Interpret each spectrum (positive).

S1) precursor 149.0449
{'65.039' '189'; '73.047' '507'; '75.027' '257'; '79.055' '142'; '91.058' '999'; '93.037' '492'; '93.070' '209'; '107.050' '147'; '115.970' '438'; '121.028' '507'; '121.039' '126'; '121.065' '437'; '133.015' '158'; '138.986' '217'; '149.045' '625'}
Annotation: Small ions: 79.055 C6H7+. tR 2.1 min.

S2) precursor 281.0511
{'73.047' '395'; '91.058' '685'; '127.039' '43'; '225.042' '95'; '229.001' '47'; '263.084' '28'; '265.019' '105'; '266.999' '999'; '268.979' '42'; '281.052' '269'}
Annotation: Likely siloxane background ion. tR 2.1 min.

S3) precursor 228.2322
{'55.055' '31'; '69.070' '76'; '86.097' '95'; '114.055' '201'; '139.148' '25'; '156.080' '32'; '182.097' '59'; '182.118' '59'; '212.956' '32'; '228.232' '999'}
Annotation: Best ion formula, uncertain: C14H30NO+. tR 2.1 min.

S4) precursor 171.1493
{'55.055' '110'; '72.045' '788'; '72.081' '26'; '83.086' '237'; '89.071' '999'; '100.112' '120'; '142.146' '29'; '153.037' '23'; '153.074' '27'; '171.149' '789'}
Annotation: Fragments: 100.112 C6H14N+, 89.071 C3H9N2O+, 83.086 C6H11+, 72.045 C3H6NO+, 55.055 C4H7+. C9H19N2O+; most likely C9H18N2O as [M+H]+. No structure assigned. tR 2.1 min.
Candidates for C9H18N2O [M+H]+, with the chance of each: 3-Cyclohexyl-1,1-dimethylurea, CN(C)C(=O)NC1CCCCC1 28% | something else 72%

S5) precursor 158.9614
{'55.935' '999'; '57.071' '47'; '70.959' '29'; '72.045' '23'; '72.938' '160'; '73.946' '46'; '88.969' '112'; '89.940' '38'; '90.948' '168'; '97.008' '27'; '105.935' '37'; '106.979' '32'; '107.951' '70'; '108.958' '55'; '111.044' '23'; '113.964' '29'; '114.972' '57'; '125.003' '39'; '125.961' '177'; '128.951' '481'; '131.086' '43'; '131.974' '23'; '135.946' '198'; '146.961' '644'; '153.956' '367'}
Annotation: Likely inorganic or metal-containing ion. tR 2.1 min.

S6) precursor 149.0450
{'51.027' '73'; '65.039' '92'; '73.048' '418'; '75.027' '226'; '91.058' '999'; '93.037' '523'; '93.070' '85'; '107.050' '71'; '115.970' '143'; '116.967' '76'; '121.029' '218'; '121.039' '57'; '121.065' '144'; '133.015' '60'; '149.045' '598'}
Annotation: No confident match or formula. tR 2.2 min.

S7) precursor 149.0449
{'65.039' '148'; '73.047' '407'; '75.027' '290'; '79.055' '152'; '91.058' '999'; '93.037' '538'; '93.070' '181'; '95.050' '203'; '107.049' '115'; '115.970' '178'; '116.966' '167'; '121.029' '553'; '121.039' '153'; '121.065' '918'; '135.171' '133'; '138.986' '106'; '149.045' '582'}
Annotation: Small ions: 95.050 C6H7O+, 79.055 C6H7+. tR 2.0 min.

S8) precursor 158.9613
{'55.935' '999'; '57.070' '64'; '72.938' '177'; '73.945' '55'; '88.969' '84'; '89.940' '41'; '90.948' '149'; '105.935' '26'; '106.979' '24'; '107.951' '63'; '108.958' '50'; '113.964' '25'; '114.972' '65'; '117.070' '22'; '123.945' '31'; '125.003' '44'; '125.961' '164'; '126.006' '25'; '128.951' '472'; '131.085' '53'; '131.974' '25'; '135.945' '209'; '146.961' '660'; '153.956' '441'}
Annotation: Likely inorganic or metal-containing ion. tR 2.0 min.

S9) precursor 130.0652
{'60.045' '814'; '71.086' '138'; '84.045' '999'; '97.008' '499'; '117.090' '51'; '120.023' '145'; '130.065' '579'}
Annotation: Best ion formula, uncertain: C9H8N+. This scan alone may not settle the call. Much of the strong signal is not assigned to this ion. tR 2.1 min.

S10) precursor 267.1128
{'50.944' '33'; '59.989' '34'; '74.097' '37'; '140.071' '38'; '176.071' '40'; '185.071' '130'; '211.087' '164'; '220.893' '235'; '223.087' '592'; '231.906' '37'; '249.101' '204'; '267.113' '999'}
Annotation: Ion formula C16H15N2O2+; adduct and structure open. This scan alone may not settle the call. tR 2.1 min.
Candidates for C16H14N2O2 [M+H]+, with the chance of each: CC(=O)CCC(=O)c1nccc2c1[nH]c1ccccc12 (in silico) 5% | O=CCCCC(=O)c1nccc2c1[nH]c1ccccc12 (in silico) 5% | something else 90%

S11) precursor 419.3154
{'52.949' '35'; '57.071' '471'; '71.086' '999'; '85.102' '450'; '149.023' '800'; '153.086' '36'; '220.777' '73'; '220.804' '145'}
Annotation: Peaks explained: 149.023 C8H5O3+, 71.086 C5H11+. C26H43O4+; most likely C26H42O4 as [M+H]+. No structure assigned. tR 2.0 min.
Candidates for C26H42O4 [M+H]+, with the chance of each: Diisononyl phthalate, CC(C)CCCCCCOC(=O)c1ccccc1C(=O)OCCCCCCC(C)C 30% | Bis(3,5,5-trimethylhexyl) phthalate, CC(CCOC(=O)c1ccccc1C(=O)OCCC(C)CC(C)(C)C)CC(C)(C)C 5% | bis(2,4-dimethylheptyl) benzene-1,2-dicarboxylate, CCCC(C)CC(C)COC(=O)c1ccccc1C(=O)OCC(C)CC(C)CCC 3% | something else 62%

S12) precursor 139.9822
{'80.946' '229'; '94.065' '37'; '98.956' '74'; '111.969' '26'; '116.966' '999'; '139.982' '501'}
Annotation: Likely inorganic or metal-containing ion. tR 2.1 min.

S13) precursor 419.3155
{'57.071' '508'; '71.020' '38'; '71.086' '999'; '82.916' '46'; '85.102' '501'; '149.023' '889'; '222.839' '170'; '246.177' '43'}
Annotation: C26H43O4+; most likely C26H42O4 as [M+H]+. No structure assigned. Likely class: Benzene and substituted derivatives. tR 2.1 min.
Candidates for C26H42O4 [M+H]+, with the chance of each: Diisononyl phthalate, CC(C)CCCCCCOC(=O)c1ccccc1C(=O)OCCCCCCC(C)C 30% | Bis(3,5,5-trimethylhexyl) phthalate, CC(CCOC(=O)c1ccccc1C(=O)OCCC(C)CC(C)(C)C)CC(C)(C)C 5% | bis(2,4-dimethylheptyl) benzene-1,2-dicarboxylate, CCCC(C)CC(C)COC(=O)c1ccccc1C(=O)OCC(C)CC(C)CCC 3% | something else 62%

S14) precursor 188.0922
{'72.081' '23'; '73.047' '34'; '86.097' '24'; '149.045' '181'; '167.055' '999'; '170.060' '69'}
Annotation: Likely siloxane background ion. tR 2.1 min.

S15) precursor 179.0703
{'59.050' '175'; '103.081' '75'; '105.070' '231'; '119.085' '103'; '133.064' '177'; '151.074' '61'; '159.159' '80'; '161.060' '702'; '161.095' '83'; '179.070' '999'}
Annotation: Fragment formulas: 161.060 C10H9O2+, 105.070 C8H9+. C10H11O3+; most likely C10H10O3 as [M+H]+. No structure assigned. tR 2.1 min.

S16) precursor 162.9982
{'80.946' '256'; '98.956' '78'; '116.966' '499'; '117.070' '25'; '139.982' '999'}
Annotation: Likely inorganic or metal-containing ion. tR 2.1 min.

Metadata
Organisms in the study include: Botrytis cinerea, Bacillus subtilis
Acquired on: Q Exactive HF
Method: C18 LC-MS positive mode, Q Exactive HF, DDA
Dataset: Botrytis-Bacillus - Interaction
